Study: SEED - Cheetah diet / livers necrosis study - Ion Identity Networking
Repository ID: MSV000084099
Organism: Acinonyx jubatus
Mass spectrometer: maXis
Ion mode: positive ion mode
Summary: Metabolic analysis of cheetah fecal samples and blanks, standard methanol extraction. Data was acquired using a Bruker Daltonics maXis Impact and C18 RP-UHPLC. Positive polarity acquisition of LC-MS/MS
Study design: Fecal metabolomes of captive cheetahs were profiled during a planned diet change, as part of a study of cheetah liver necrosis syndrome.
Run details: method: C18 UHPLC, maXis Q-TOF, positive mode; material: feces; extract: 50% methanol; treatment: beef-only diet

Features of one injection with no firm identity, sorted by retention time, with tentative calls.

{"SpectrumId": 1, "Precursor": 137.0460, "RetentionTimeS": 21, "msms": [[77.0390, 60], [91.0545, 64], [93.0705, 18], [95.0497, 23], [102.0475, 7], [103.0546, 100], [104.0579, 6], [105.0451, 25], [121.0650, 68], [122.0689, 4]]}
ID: Composition C5H5N4O+; not identified further. Much of the strong signal is not assigned to this ion.

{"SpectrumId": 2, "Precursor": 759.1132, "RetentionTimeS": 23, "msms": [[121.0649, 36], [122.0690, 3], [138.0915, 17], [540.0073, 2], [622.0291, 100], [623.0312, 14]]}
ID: Fragments with one fitting formula: 138.0915 C8H12NO+, 121.0649 C8H9O+.

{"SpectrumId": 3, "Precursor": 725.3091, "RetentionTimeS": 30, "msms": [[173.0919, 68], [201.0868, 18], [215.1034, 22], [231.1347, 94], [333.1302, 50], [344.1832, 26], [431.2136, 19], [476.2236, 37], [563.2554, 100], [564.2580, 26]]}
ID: Tentative composition C29H49N4O17+. (p = 0.71).
Peaks:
- m/z 476.2236 C20H34N3O10+
- m/z 344.1832 C17H28O7+•
- m/z 333.1302 C13H21N2O8+
- m/z 231.1347 C10H19N2O4+
- m/z 215.1034 C9H15N2O4+
- m/z 201.0868 C8H13N2O4+
- m/z 173.0919 C7H13N2O3+

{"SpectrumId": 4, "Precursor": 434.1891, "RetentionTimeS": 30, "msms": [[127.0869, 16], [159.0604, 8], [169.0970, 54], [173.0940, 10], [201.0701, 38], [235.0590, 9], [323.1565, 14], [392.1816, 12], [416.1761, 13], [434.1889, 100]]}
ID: Ion C17H32N5O4S2+, likely [M+H]+ of C17H31N5O4S2; structure open. A better scan would help confirm this. (p = 0.81).
Peaks:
- m/z 434.1889 C17H32N5O4S2+ precursor
- m/z 323.1565 C12H27N4O2S2+
- m/z 235.0590 C10H9N3O4+•
- m/z 173.0940 C10H11N3+•
- m/z 169.0970 C8H13N2O2+
- m/z 127.0869 C6H11N2O+

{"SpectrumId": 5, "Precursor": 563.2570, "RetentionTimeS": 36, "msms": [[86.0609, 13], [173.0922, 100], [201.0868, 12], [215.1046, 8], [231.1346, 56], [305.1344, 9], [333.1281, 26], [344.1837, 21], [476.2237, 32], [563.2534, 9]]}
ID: Tentative composition C23H39N4O12+. (p = 0.62).
Peaks:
- m/z 563.2534 C23H39N4O12+ precursor
- m/z 476.2237 C20H34N3O10+ loss of C3H5NO2
- m/z 344.1837 C17H28O7+•
- m/z 305.1344 C12H21N2O7+
- m/z 231.1346 C10H19N2O4+
- m/z 201.0868 C8H13N2O4+
- m/z 173.0922 C7H13N2O3+
- m/z 86.0609 C4H8NO+

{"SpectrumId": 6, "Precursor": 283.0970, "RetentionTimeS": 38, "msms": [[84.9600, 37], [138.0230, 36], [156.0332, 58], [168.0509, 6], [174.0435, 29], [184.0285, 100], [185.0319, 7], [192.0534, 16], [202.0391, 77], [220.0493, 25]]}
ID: Likely calcium adduct ion: CaC11H19N2O4+. (p = 0.78)

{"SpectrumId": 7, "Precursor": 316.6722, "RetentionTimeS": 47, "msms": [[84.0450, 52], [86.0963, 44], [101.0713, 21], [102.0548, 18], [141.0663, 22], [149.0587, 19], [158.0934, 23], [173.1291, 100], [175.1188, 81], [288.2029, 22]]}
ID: Fragments with one fitting formula: 102.0548 C4H8NO2+, 101.0713 C4H9N2O+, 86.0963 C5H12N+, 84.0450 C4H6NO+. Often a marker: 86.0963 (leucine or isoleucine immonium), 84.0450 (glutamate or glutamine fragment); isomers are possible.

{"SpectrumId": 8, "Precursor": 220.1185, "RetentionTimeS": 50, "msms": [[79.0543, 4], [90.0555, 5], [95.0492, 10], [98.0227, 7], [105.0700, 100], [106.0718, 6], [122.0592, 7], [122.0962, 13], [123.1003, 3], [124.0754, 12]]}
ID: [M+H]+ of C9H17NO5, probably pantothenic acid, CC(C)(CO)C(O)C(=O)NCCC(=O)O. (p = 0.78).
Peaks:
- m/z 124.0754 C7H10NO+ loss of C2H8O4
- m/z 122.0962 C8H12N+ loss of CH6O5
- m/z 122.0592 C7H8NO+ loss of C2H10O4
- m/z 105.0700 C8H9+
- m/z 95.0492 C6H7O+
- m/z 90.0555 C3H8NO2+
Candidates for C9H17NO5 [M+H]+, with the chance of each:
- pantothenic acid, CC(C)(CO)C(O)C(=O)NCCC(=O)O, p=0.78
- something else, p=0.22

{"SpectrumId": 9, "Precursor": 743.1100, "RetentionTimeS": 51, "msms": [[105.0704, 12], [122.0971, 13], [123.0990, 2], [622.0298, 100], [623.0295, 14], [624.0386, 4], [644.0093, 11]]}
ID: Fragments with one fitting formula: 122.0971 C8H12N+, 105.0704 C8H9+.

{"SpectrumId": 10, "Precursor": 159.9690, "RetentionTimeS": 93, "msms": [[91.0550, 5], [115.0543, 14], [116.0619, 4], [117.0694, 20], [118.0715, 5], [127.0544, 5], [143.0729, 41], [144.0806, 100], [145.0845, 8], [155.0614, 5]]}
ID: Not annotated.

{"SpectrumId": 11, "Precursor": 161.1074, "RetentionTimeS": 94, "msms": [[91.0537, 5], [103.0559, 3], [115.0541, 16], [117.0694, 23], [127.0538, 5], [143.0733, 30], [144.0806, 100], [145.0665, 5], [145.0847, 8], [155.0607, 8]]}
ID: [M+H]+ of C10H12N2, probably Tryptamine, NCCc1c[nH]c2ccccc12. (p = 0.83).
Peaks:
- m/z 144.0806 C10H10N+ loss of NH3
- m/z 143.0733 C10H9N+•
- m/z 117.0694 C9H9+ loss of CH4N2
- m/z 115.0541 C9H7+ loss of CH6N2
- m/z 91.0537 C7H7+ loss of C3H6N2
Candidates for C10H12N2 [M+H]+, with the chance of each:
- Tryptamine, NCCc1c[nH]c2ccccc12, p=0.83
- something else, p=0.17

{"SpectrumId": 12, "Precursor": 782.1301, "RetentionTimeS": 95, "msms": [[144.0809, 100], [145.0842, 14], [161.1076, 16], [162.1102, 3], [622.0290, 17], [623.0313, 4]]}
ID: Fragments with one fitting formula: 161.1076 C10H13N2+, 144.0809 C10H10N+.

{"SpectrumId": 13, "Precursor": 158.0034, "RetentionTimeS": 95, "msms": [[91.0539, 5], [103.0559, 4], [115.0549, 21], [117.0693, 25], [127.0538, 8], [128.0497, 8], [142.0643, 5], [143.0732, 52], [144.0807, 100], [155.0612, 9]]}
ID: Unknown.

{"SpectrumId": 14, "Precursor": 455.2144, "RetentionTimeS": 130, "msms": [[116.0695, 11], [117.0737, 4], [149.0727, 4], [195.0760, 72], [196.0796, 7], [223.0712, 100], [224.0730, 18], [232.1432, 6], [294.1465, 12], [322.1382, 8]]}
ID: Tentative composition C20H31N4O8+. The call may need more than this one scan. (p = 0.65).
Peaks:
- m/z 294.1465 C16H22O5+•
- m/z 223.0712 C10H11N2O4+
- m/z 195.0760 C9H11N2O3+

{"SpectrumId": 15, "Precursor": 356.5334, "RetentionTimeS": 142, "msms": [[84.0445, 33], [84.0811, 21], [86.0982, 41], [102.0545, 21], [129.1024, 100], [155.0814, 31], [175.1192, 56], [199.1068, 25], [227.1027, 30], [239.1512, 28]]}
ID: Fragments with one fitting formula: 155.0814 C7H11N2O2+, 129.1024 C6H13N2O+, 102.0545 C4H8NO2+, 84.0811 C5H10N+, 84.0445 C4H6NO+. Often a marker: 84.0811 (lysine or pipecolate immonium), 84.0445 (glutamate or glutamine fragment); isomers are possible.

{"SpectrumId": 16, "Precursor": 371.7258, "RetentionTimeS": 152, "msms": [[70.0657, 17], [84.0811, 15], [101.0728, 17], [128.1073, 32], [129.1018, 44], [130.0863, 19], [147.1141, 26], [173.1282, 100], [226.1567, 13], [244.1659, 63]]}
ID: Fragments with one fitting formula: 130.0863 C6H12NO2+, 128.1073 C7H14NO+, 84.0811 C5H10N+, 70.0657 C4H8N+. Often a marker: 84.0811 (lysine or pipecolate immonium), 70.0657 (proline immonium); isomers are possible.

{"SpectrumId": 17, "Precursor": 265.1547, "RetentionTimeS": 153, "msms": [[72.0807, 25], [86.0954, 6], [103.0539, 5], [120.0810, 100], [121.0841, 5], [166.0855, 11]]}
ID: Ion C14H21N2O3+, likely [M+H]+ of C14H20N2O3; structure open. (p = 1.00).
Peaks:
- m/z 166.0855 C9H12NO2+ loss of C5H9NO
- m/z 120.0810 C8H10N+
- m/z 103.0539 C8H7+
- m/z 72.0807 C4H10N+
Candidates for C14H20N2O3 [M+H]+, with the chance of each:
- Valylphenylalanine, CC(C)C(N)C(=O)NC(Cc1ccccc1)C(=O)O, p=0.10
- something else, p=0.90

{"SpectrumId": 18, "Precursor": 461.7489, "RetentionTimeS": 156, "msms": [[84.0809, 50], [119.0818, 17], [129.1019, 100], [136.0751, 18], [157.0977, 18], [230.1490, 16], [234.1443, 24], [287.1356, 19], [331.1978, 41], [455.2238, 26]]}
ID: Fragments with one fitting formula: 157.0977 C7H13N2O2+, 119.0818 C4H11N2O2+, 84.0809 C5H10N+. Often a marker: 84.0809 (lysine or pipecolate immonium); isomers are possible.

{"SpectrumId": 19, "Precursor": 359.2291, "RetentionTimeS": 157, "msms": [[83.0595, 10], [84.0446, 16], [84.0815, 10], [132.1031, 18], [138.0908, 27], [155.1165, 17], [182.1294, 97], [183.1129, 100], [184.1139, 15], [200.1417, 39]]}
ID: [M+H]+ of C16H30N4O5; a weak lead is Gln-Val-Leu, CC(C)CC(NC(=O)C(NC(=O)C(N)CCC(N)=O)C(C)C)C(=O)O or something close to it. (p = 0.52).
Peaks:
- m/z 183.1129 C9H15N2O2+
- m/z 182.1294 C9H16N3O+
- m/z 138.0908 C8H12NO+
- m/z 84.0815 C5H10N+
- m/z 84.0446 C4H6NO+
- m/z 83.0595 C4H7N2+
Candidates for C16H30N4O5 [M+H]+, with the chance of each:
- Gln-Val-Leu, CC(C)CC(NC(=O)C(NC(=O)C(N)CCC(N)=O)C(C)C)C(=O)O, p=0.37
- Gln-Val-Ile, CCC(C)C(NC(=O)C(NC(=O)C(N)CCC(N)=O)C(C)C)C(=O)O, p=0.11
- something else, p=0.52

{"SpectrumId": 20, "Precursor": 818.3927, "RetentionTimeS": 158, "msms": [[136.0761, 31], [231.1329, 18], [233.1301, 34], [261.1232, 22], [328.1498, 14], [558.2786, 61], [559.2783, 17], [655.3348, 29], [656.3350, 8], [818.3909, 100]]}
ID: Tentative composition C38H56N7O13+. (p = 0.64).
Peaks:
- m/z 818.3909 C38H56N7O13+ precursor
- m/z 328.1498 C14H22N3O6+
- m/z 261.1232 C14H17N2O3+
- m/z 136.0761 C8H10NO+

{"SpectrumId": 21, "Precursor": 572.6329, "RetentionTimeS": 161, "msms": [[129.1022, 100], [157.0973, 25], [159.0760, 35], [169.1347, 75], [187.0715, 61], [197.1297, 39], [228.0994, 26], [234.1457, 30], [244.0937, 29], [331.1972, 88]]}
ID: Fragments with one fitting formula: 159.0760 C6H11N2O3+, 157.0973 C7H13N2O2+, 129.1022 C6H13N2O+.

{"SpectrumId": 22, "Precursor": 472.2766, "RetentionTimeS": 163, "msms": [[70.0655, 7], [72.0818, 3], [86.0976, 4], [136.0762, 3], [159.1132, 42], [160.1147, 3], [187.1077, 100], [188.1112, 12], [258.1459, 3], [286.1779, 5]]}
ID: Tentative composition C21H38N5O7+. (p = 0.53).
Peaks:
- m/z 187.1077 C8H15N2O3+
- m/z 159.1132 C7H15N2O2+
- m/z 70.0655 C4H8N+

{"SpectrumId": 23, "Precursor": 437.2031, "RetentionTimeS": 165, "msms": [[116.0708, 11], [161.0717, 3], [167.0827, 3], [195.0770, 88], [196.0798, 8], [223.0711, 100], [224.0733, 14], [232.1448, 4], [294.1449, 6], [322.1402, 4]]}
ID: Tentative composition C20H29N4O7+. (p = 0.58).
Peaks:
- m/z 294.1449 C14H20N3O4+
- m/z 232.1448 C13H18N3O+
- m/z 223.0711 C10H11N2O4+
- m/z 195.0770 C9H11N2O3+
- m/z 116.0708 C5H10NO2+

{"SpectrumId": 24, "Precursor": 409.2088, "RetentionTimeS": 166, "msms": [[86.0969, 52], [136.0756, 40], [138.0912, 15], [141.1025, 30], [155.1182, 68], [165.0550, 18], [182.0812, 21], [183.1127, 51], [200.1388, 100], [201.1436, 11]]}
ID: [M+H]+ of C19H28N4O6; a weak lead is Asn-Leu-Tyr, CC(C)CC(NC(=O)C(N)CC(N)=O)C(=O)NC(Cc1ccc(O)cc1)C(=O)O or something close to it. (p = 0.52).
Peaks:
- m/z 200.1388 C9H18N3O2+
- m/z 183.1127 C9H15N2O2+
- m/z 182.0812 C9H12NO3+
- m/z 165.0550 C9H9O3+
- m/z 155.1182 C8H15N2O+
- m/z 141.1025 C7H13N2O+
- m/z 138.0912 C8H12NO+
- m/z 136.0756 C8H10NO+
- m/z 86.0969 C5H12N+
Candidates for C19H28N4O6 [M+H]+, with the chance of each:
- Asn-Leu-Tyr, CC(C)CC(NC(=O)C(N)CC(N)=O)C(=O)NC(Cc1ccc(O)cc1)C(=O)O, p=0.42
- Asn-Ile-Tyr, CCC(C)C(NC(=O)C(N)CC(N)=O)C(=O)NC(Cc1ccc(O)cc1)C(=O)O, p=0.10
- something else, p=0.48

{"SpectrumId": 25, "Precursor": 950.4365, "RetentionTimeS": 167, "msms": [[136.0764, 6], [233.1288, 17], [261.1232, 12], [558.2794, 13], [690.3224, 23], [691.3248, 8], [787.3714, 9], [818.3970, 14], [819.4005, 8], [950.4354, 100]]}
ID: Precursor loses C5H8O4 to 818.3970. Fragments with one fitting formula: 136.0764 C8H10NO+. Often a marker: 136.0764 (tyrosine immonium); isomers are possible.

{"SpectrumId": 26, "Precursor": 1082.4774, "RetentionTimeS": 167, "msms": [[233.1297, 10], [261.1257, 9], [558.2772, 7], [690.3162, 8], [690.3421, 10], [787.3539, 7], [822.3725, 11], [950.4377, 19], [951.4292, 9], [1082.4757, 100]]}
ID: Precursor loses C5H8O4 to 950.4377.

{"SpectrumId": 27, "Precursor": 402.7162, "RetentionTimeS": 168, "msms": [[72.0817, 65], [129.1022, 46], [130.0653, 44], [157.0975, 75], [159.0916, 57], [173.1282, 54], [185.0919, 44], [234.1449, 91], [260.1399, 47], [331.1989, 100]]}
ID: Fragments with one fitting formula: 159.0916 C10H11N2+, 157.0975 C7H13N2O2+, 130.0653 C9H8N+, 129.1022 C6H13N2O+. Often a marker: 159.0916 (tryptophan immonium), 130.0653 (indole methylene); isomers are possible.

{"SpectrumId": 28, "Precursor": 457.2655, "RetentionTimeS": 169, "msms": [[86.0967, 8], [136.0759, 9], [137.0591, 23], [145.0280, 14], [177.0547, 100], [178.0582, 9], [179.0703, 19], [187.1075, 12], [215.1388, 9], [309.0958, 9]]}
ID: Tentative composition C21H37N4O7+. A better scan would help confirm this. (p = 0.78).
Peaks:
- m/z 215.1388 C10H19N2O3+
- m/z 187.1075 C8H15N2O3+
- m/z 179.0703 C10H11O3+
- m/z 177.0547 C10H9O3+
- m/z 145.0280 C9H5O2+
- m/z 137.0591 C8H9O2+
- m/z 136.0759 C8H10NO+
- m/z 86.0967 C5H12N+

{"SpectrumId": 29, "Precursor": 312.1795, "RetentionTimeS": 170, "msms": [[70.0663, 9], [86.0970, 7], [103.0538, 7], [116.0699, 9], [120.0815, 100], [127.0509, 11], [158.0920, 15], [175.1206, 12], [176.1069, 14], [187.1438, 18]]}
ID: Fragments with one fitting formula: 103.0538 C8H7+, 86.0970 C5H12N+.

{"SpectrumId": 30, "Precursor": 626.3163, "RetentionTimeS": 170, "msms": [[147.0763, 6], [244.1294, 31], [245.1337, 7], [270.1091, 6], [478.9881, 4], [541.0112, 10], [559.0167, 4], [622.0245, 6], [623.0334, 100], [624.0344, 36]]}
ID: Tentative composition C27H44N7O10+. Much of the strong signal is not assigned to this ion.
